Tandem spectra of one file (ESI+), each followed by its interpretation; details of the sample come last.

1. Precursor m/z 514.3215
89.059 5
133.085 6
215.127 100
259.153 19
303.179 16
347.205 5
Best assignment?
C23H48NO11+; most likely C23H44O11 as [M+NH4]+. No structure assigned. (p = 0.88). tR 5.8 min.
Structure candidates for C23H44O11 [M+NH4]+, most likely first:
  O=C(O)CCCCCCCC(=O)OCCOCCOCCOCCOCCOCCOCCO (in silico), p=0.15
  O=C(CCCCCCCC(=O)OCCOCCOCCOCCO)OCCOCCOCCO (in silico), p=0.07
  other, p=0.78

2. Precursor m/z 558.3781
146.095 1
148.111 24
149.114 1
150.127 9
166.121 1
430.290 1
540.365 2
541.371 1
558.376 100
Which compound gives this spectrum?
Tentative composition C33H52NO6+. Another ion of the same compound would help confirm this. (p = 0.53). tR 6.4 min.

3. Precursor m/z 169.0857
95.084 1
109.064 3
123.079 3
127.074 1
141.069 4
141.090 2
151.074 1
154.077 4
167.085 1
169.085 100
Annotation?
C9H13O3+; most likely C9H12O3 as [M+H]+. No structure assigned. (p = 0.95). tR 5.7 min.
Structure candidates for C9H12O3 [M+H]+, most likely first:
  Epoxyoxophorone, CC1(C)CC(=O)C2OC2(C)C1=O, p=0.19
  Salinilactone E, CC(C)C(=O)C12CC1COC2=O, p=0.05
  3-(3-methyl-2-oxobutylidene)oxolan-2-one, CC(C)C(=O)C=C1CCOC1=O, p=0.04
  other, p=0.72

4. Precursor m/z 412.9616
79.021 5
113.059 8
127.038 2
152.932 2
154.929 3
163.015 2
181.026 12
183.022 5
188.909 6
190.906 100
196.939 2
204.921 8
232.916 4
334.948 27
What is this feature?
Likely inorganic or metal-containing ion. (p = 0.80). tR 5.7 min.

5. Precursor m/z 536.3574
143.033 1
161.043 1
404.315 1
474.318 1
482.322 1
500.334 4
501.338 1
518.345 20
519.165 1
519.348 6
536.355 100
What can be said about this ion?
Tentative composition C30H50NO7+. (p = 0.83). tR 5.7 min.

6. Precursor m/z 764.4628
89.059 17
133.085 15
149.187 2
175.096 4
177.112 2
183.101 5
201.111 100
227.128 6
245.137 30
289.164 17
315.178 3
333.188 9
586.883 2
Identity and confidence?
C34H70NO17+; most likely C34H66O17 as [M+NH4]+. No structure assigned. (p = 0.83). tR 5.9 min.
Structure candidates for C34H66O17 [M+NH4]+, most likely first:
  O=C(O)CCCCCCC(=O)OCCOCCOCCOCCOCCOCCOCCOCCOCCOCCOCCOCCOCCO (in silico), p=0.15
  other, p=0.85

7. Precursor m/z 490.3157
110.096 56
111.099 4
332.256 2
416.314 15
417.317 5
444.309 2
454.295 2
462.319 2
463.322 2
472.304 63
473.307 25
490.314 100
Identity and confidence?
Tentative composition C28H44NO6+. (p = 0.62). tR 6.1 min.
Structure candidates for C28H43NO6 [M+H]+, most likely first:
  Borrelidin, CC1CC(C)CC(C)C(O)C(C#N)=CC=CCC(C2CCCC2C(=O)O)OC(=O)CC(O)C(C)C1, p=0.18
  other, p=0.82

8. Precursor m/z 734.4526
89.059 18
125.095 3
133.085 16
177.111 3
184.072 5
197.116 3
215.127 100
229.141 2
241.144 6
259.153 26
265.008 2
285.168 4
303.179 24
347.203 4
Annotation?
C33H68NO16+; most likely C33H64O16 as [M+NH4]+. No structure assigned. (p = 0.86). tR 6.3 min.

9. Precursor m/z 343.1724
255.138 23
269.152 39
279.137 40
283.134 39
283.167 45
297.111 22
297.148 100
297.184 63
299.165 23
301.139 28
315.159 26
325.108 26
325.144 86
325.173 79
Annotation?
Probably not a sample metabolite as such: calcium adduct ion, CaC15H31N2O2S+. (p = 0.63). tR 6.0 min.

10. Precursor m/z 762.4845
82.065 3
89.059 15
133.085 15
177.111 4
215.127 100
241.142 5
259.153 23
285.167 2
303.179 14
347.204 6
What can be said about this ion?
C35H72NO16+; most likely C35H68O16 as [M+NH4]+. No structure assigned. (p = 0.77). tR 6.2 min.

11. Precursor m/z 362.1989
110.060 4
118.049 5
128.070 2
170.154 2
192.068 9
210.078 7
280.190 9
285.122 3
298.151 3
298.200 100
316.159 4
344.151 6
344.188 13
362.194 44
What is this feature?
Tentative composition C17H32NO5S+. A better scan would help confirm this. (p = 0.79). tR 5.5 min.

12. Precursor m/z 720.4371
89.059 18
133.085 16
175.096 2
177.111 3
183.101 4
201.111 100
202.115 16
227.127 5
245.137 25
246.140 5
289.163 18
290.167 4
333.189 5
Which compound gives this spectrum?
C32H66NO16+; most likely C32H62O16 as [M+NH4]+. No structure assigned. (p = 0.90). tR 5.8 min.
Structure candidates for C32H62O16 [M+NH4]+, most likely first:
  O=C(CCCCCCC(=O)OCCOCCOCCOCCOCCOCCO)OCCOCCOCCOCCOCCOCCO (in silico), p=0.08
  O=C(O)CCCCCCC(=O)OCCOCCOCCOCCOCCOCCOCCOCCOCCOCCOCCOCCO (in silico), p=0.08
  other, p=0.84

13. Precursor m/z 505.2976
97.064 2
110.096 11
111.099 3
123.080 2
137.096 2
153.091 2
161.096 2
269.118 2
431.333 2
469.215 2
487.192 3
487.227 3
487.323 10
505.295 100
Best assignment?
Composition C23H46NaO10+; not identified further. Another ion of the same compound would help confirm this. tR 6.2 min.

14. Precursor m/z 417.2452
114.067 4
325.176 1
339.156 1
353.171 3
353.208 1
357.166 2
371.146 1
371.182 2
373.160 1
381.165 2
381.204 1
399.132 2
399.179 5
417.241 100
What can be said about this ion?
Not annotated. tR 6.0 min.

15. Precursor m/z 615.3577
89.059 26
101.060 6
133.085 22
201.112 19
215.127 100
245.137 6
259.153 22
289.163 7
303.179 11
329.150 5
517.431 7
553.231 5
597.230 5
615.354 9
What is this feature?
C28H55O14+; most likely C28H54O14 as [M+H]+. No structure assigned. A better scan would help confirm this. (p = 0.82). tR 5.7 min.
Structure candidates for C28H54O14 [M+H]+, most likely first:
  O=C(CCCCCCC(=O)OCCOCCOCCOCCOCCO)OCCOCCOCCOCCOCCO (in silico), p=0.07
  O=C(O)CCCCCCC(=O)OCCOCCOCCOCCOCCOCCOCCOCCOCCOCCO (in silico), p=0.03
  O=C(CCCCCCC(=O)OCCOCCOCCOCCOCCOCCO)OCCOCCOCCOCCO (in silico), p=0.03
  other, p=0.87

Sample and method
Source given for the study: environmental samples
MS platform: LTQ Orbitrap Elite
Sample: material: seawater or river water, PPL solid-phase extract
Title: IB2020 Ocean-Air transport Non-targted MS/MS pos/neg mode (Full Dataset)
